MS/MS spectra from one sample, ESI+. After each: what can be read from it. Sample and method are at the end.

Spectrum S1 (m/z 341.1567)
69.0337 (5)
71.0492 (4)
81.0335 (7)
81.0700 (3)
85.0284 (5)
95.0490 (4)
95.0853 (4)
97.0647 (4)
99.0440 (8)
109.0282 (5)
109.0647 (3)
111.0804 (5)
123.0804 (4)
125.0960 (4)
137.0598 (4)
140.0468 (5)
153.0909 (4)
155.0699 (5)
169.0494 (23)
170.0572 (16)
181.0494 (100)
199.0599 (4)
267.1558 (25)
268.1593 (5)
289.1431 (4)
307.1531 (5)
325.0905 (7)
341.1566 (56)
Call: Tentative formulas, best first: C15H26NaO7+, score 0.12. Losses from the precursor: C2H2O3 to 267.1558. Eluted at 2.7 min.

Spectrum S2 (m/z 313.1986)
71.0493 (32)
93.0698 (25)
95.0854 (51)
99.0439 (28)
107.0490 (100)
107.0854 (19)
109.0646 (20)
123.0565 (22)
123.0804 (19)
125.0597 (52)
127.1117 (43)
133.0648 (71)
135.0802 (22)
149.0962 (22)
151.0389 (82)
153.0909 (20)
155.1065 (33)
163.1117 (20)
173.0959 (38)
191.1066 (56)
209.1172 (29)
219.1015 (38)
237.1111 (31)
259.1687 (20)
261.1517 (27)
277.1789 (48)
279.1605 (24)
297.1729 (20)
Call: Ion formula probably C17H29O5+. This ion alone may not settle the call. Confidence 0.65. Eluted at 2.7 min.
Fragment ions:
71.0493 = C4H7O+
93.0698 = C7H9+
95.0854 = C7H11+
99.0439 = C5H7O2+
107.0490 = C7H7O+
107.0854 = C8H11+
109.0646 = C7H9O+
125.0597 = C7H9O2+
127.1117 = C8H15O+
133.0648 = C9H9O+
151.0389 = C8H7O3+
153.0909 = C9H13O2+
155.1065 = C9H15O2+
163.1117 = C11H15O+
209.1172 = C12H17O3+
259.1687 = C17H23O2+ (loss of 3 H2O)
277.1789 = C17H25O3+ (loss of 2 H2O)
279.1605 = C16H23O4+ (loss of CH6O)

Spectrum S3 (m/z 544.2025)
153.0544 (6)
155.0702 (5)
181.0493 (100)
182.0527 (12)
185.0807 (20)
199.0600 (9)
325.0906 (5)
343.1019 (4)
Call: Tentatively COc1cc(C(=O)OCC2OC(Oc3cc(OC)c(OC)c(OC)c3)C(O)C(O)C2O)cc(OC)c1O or a related isomer (C24H30O13, [M+NH4]+). Class: Tannins. Confidence 0.53. Eluted at 2.8 min.
Structure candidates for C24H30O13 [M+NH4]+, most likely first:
0.38 COc1cc(C(=O)OCC2OC(Oc3cc(OC)c(OC)c(OC)c3)C(O)C(O)C2O)cc(OC)c1O
0.62 none of these
Fragment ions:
153.0544 = C8H9O3+
155.0702 = C8H11O3+
181.0493 = C9H9O4+
185.0807 = C9H13O4+
199.0600 = C9H11O5+
325.0906 = C15H17O8+

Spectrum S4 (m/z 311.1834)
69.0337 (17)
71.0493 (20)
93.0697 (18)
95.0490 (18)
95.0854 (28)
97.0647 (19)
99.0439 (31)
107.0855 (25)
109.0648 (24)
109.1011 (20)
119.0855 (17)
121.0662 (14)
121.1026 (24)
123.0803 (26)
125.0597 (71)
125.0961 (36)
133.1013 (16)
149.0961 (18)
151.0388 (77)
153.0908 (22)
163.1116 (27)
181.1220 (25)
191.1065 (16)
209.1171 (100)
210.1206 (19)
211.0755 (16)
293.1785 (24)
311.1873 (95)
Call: Ion formula probably C17H27O5+. This ion alone may not settle the call. Confidence 0.89. Eluted at 2.7 min.
Fragment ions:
69.0337 = C4H5O+
71.0493 = C4H7O+
93.0697 = C7H9+
95.0490 = C6H7O+
95.0854 = C7H11+
97.0647 = C6H9O+
99.0439 = C5H7O2+
107.0855 = C8H11+
109.0648 = C7H9O+
109.1011 = C8H13+
119.0855 = C9H11+
121.0662 = C8H9O+
125.0597 = C7H9O2+
133.1013 = C10H13+
151.0388 = C8H7O3+
153.0908 = C9H13O2+
163.1116 = C11H15O+
181.1220 = C11H17O2+
191.1065 = C12H15O2+
209.1171 = C12H17O3+
311.1873 = precursor

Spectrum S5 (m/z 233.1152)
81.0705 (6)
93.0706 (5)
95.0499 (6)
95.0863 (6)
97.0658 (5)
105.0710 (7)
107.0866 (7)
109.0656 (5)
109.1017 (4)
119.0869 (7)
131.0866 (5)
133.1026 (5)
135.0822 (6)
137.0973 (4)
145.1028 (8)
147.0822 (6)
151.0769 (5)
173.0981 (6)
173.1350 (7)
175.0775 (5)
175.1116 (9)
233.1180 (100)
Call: Likely formula C12H18O3 ([M+Na]+, ion C12H18NaO3+). Confidence 0.75. Eluted at 2.8 min.
Fragment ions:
81.0705 = C6H9+
93.0706 = C7H9+
95.0499 = C6H7O+
95.0863 = C7H11+
97.0658 = C6H9O+
105.0710 = C8H9+
107.0866 = C8H11+
109.0656 = C7H9O+
109.1017 = C8H13+
119.0869 = C9H11+
131.0866 = C10H11+
133.1026 = C10H13+
137.0973 = C9H13O+ (loss of C3H5NaO2)
175.1116 = C12H15O+ (loss of H3NaO2)

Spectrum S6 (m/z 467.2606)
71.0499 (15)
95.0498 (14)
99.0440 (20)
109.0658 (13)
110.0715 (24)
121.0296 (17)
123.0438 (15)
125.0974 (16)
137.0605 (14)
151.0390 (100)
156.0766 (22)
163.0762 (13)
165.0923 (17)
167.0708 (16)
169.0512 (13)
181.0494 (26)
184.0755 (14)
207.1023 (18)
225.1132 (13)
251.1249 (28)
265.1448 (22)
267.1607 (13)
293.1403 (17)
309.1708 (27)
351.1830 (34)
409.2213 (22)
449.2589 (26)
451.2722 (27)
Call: Tentative formulas, best first: C25H39O8+, score 0.14. By mass alone: 109.0658 C7H9O+. Eluted at 2.8 min.

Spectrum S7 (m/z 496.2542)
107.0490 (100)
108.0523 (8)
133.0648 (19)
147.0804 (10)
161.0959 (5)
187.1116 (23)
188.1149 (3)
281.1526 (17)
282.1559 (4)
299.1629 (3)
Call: Tentatively OCC1OC(OC(CCc2ccc(O)cc2)CC(O)CCc2ccc(O)cc2)C(O)C(O)C1O or a related isomer (C25H34O9, [M+NH4]+). Confidence 0.52. Eluted at 2.7 min.
Structure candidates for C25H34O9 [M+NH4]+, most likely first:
0.52 OCC1OC(OC(CCc2ccc(O)cc2)CC(O)CCc2ccc(O)cc2)C(O)C(O)C1O
0.06 OCC1OC(OC(CCc2ccc(O)cc2)C(O)CCCc2ccc(O)cc2)C(O)C(O)C1O
0.42 none of these
Fragment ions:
107.0490 = C7H7O+
133.0648 = C9H9O+
147.0804 = C10H11O+
161.0959 = C11H13O+
187.1116 = C13H15O+

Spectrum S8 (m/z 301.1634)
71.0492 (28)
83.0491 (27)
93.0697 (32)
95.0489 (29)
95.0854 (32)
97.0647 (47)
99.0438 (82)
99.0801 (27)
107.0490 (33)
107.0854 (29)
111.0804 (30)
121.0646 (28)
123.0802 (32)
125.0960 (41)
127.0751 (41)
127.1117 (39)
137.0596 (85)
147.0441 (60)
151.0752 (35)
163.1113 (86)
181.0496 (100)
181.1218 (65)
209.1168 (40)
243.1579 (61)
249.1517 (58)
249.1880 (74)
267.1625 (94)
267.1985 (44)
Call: Ion formula probably C15H25O6+. A better scan would help confirm this. Confidence 0.88. Eluted at 2.8 min.
Fragment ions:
71.0492 = C4H7O+
83.0491 = C5H7O+
93.0697 = C7H9+
95.0489 = C6H7O+
95.0854 = C7H11+
97.0647 = C6H9O+
99.0438 = C5H7O2+
99.0801 = C6H11O+
107.0490 = C7H7O+
107.0854 = C8H11+
111.0804 = C7H11O+
121.0646 = C8H9O+
127.0751 = C7H11O2+
127.1117 = C8H15O+
137.0596 = C8H9O2+
147.0441 = C9H7O2+
151.0752 = C9H11O2+
163.1113 = C11H15O+
181.1218 = C11H17O2+
209.1168 = C12H17O3+ (loss of C3H8O3)
243.1579 = C13H23O4+ (loss of C2H2O2)

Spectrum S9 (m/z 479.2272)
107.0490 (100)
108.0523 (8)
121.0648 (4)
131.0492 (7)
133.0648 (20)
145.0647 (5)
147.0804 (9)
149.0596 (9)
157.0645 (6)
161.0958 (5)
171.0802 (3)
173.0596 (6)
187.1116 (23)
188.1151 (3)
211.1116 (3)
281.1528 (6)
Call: Tentatively OCC1OC(OC(CCc2ccc(O)cc2)CC(O)CCc2ccc(O)cc2)C(O)C(O)C1O or a related isomer (C25H34O9, [M+H]+). Confidence 0.59. Eluted at 2.7 min.
Structure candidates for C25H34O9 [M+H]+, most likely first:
0.59 OCC1OC(OC(CCc2ccc(O)cc2)CC(O)CCc2ccc(O)cc2)C(O)C(O)C1O
0.05 OCC1OC(OC(CCCCc2ccc(O)c(O)c2)CCc2ccc(O)cc2)C(O)C(O)C1O
0.36 none of these
Fragment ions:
107.0490 = C7H7O+
121.0648 = C8H9O+
131.0492 = C9H7O+
133.0648 = C9H9O+
145.0647 = C10H9O+
147.0804 = C10H11O+
149.0596 = C9H9O2+
157.0645 = C11H9O+
161.0958 = C11H13O+
173.0596 = C11H9O2+
187.1116 = C13H15O+
281.1528 = C19H21O2+

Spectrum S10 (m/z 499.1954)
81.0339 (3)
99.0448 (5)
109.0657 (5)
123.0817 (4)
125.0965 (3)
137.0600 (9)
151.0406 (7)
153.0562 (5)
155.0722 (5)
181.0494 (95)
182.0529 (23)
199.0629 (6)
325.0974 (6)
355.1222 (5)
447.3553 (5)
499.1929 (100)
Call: Likely formula C25H32O9 ([M+Na]+, ion C25H32NaO9+). This ion alone may not settle the call. Confidence 0.87. Eluted at 2.8 min.
Fragment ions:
99.0448 = C5H7O2+
109.0657 = C7H9O+
137.0600 = C8H9O2+
181.0494 = C9H9O4+
499.1929 = precursor

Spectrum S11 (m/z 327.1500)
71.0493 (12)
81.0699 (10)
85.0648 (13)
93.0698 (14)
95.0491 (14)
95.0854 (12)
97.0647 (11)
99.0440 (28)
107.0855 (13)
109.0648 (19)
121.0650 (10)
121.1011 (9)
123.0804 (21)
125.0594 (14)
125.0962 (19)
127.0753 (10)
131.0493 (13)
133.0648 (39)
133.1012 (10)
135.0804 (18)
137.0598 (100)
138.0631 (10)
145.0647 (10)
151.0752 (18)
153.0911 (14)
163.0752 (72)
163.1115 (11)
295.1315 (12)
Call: Tentative formulas, best first: C19H20FN2O2+, score 0.42. By mass alone: 133.1012 C10H13+, 107.0855 C8H11+, 95.0854 C7H11+, 93.0698 C7H9+, 81.0699 C6H9+. Eluted at 2.7 min.

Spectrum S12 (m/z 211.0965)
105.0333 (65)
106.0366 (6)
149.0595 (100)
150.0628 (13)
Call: Likely 2-(2-Hydroxyethoxy)ethyl benzoate, O=C(OCCOCCO)c1ccccc1 (C11H14O4, [M+H]+). Class: Benzene and substituted derivatives. Confidence 0.76. Eluted at 2.8 min.
Structure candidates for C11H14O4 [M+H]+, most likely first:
0.76 2-(2-Hydroxyethoxy)ethyl benzoate, O=C(OCCOCCO)c1ccccc1
0.24 none of these
Fragment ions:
105.0333 = C7H5O+ benzoyl
149.0595 = C9H9O2+ (piece *CCOC(=O)c1ccccc1)

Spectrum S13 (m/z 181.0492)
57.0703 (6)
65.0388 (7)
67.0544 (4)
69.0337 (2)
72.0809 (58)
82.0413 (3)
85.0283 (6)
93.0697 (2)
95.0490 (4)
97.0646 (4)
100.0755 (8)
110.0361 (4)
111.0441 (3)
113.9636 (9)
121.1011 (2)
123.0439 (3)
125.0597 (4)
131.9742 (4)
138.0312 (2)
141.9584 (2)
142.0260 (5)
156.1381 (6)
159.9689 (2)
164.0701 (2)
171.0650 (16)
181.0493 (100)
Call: Ion formula C9H9O4+; adduct and structure open. Eluted at 2.8 min.

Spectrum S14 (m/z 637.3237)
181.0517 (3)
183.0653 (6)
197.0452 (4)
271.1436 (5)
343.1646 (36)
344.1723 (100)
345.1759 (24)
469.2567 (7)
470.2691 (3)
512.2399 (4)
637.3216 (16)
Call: Likely formula C17H22N2O4 ([2M+H]+, ion C34H45N4O8+). This ion alone may not settle the call. Confidence 0.76. Eluted at 2.9 min.
Fragment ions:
271.1436 = C16H19N2O2+
343.1646 = C19H23N2O4+
637.3216 = precursor

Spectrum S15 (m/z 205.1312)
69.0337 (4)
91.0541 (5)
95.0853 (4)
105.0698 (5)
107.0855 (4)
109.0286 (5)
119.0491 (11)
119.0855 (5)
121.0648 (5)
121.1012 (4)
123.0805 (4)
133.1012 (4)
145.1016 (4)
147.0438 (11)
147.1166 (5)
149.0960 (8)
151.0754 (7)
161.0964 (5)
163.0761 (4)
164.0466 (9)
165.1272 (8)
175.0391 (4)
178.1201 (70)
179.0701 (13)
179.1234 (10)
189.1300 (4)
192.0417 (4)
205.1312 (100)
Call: Ion formula probably C10H18N2NaO+. Confidence 0.85. Eluted at 2.8 min.
Fragment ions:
69.0337 = C4H5O+
91.0541 = C7H7+
95.0853 = C7H11+
105.0698 = C8H9+
107.0855 = C8H11+ (loss of C2H7N2NaO)
119.0855 = C9H11+ (loss of CH7N2NaO)
121.0648 = C8H9O+ (loss of C2H9N2Na)
133.1012 = C10H13+ (loss of H5N2NaO)
178.1201 = C9H17NNaO+ (loss of HCN)
205.1312 = precursor

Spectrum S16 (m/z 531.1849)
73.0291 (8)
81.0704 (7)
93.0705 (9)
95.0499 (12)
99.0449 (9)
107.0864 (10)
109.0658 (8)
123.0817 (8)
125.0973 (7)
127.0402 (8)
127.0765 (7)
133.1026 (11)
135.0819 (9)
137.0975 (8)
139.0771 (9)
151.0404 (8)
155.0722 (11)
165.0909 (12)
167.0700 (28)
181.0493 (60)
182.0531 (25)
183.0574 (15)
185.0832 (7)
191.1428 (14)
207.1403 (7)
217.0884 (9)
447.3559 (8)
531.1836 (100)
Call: Ion formula probably C25H32NaO11+. Confidence 0.51. Eluted at 2.8 min.
Fragment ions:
73.0291 = C3H5O2+
81.0704 = C6H9+
93.0705 = C7H9+
95.0499 = C6H7O+
99.0449 = C5H7O2+
107.0864 = C8H11+
109.0658 = C7H9O+
127.0402 = C6H7O3+
127.0765 = C7H11O2+
133.1026 = C10H13+
137.0975 = C9H13O+
151.0404 = C8H7O3+
165.0909 = C10H13O2+
167.0700 = C9H11O3+
181.0493 = C9H9O4+
191.1428 = C13H19O+
531.1836 = precursor

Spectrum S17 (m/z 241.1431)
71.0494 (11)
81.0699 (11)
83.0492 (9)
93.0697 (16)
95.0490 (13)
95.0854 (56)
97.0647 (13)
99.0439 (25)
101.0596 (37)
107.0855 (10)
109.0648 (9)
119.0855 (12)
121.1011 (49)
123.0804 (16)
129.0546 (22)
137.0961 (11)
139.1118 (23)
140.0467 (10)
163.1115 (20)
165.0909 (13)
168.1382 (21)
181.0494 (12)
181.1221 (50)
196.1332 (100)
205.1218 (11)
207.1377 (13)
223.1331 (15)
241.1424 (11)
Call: Ion formula probably C13H21O4+. Confidence 0.87. Eluted at 2.8 min.
Structure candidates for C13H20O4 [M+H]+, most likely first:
0.04 bis(prop-2-enyl) heptanedioate, C=CCOC(=O)CCCCCC(=O)OCC=C
0.03 C#CCOC(=O)CCCCCCCCC(=O)O (in silico)
0.03 9-acetyloxynona-2,7-dienyl acetate, CC(=O)OCC=CCCCC=CCOC(C)=O
0.90 none of these
Fragment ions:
71.0494 = C4H7O+
81.0699 = C6H9+
83.0492 = C5H7O+
93.0697 = C7H9+
95.0490 = C6H7O+
95.0854 = C7H11+
97.0647 = C6H9O+
99.0439 = C5H7O2+
101.0596 = C5H9O2+
107.0855 = C8H11+
109.0648 = C7H9O+
119.0855 = C9H11+
129.0546 = C6H9O3+
137.0961 = C9H13O+
139.1118 = C9H15O+
163.1115 = C11H15O+ (loss of C2H6O3)
165.0909 = C10H13O2+ (loss of C3H8O2)
181.1221 = C11H17O2+ (loss of C2H4O2)
205.1218 = C13H17O2+ (loss of 2 H2O)
223.1331 = C13H19O3+ (loss of H2O)
241.1424 = precursor

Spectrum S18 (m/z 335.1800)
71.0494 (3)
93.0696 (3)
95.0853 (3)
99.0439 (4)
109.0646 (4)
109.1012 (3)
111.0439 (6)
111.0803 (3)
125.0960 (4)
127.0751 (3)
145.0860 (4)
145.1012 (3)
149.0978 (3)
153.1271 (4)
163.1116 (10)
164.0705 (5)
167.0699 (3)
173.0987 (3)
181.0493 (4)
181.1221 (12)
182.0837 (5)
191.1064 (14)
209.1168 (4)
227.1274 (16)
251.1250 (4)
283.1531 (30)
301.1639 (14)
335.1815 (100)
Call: Ion formula probably C17H28NaO5+. A better scan would help confirm this. Confidence 0.73. Eluted at 2.7 min.
Fragment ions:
71.0494 = C4H7O+
93.0696 = C7H9+
95.0853 = C7H11+
99.0439 = C5H7O2+
109.0646 = C7H9O+
109.1012 = C8H13+
111.0439 = C6H7O2+
111.0803 = C7H11O+
127.0751 = C7H11O2+
145.0860 = C7H13O3+
145.1012 = C11H13+
153.1271 = C10H17O+
163.1116 = C11H15O+
167.0699 = C9H11O3+
181.0493 = C9H9O4+
181.1221 = C11H17O2+
191.1064 = C12H15O2+
209.1168 = C12H17O3+
251.1250 = C12H20NaO4+ (loss of C5H8O)
335.1815 = precursor

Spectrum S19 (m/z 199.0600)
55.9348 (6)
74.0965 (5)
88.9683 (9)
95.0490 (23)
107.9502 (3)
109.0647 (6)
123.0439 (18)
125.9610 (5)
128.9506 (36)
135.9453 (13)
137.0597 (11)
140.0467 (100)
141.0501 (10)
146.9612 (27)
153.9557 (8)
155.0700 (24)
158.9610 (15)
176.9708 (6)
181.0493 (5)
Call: Tentatively Syringic acid, COc1cc(C(=O)O)cc(OC)c1O or a related isomer (C9H10O5, [M+H]+). Class: Benzene and substituted derivatives. Confidence 0.54. Eluted at 2.8 min.
Structure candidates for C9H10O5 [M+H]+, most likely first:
0.41 Syringic acid, COc1cc(C(=O)O)cc(OC)c1O
0.18 3-Hydroxy-4,5-dimethoxybenzoic acid, COc1cc(C(=O)O)cc(O)c1OC
0.41 none of these
Fragment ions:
95.0490 = C6H7O+
109.0647 = C7H9O+ (loss of C2H2O4)
123.0439 = C7H7O2+ (loss of C2H4O3)
137.0597 = C8H9O2+ (loss of CH2O3)
155.0700 = C8H11O3+ (loss of CO2)
181.0493 = C9H9O4+ (loss of H2O)

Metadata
Source: Homo sapiens
MS platform: Q Exactive
Preparation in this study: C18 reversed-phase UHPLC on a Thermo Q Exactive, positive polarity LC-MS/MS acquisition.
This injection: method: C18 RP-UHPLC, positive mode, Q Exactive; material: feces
Study: ONR HumanStudy
Tags: Sleep
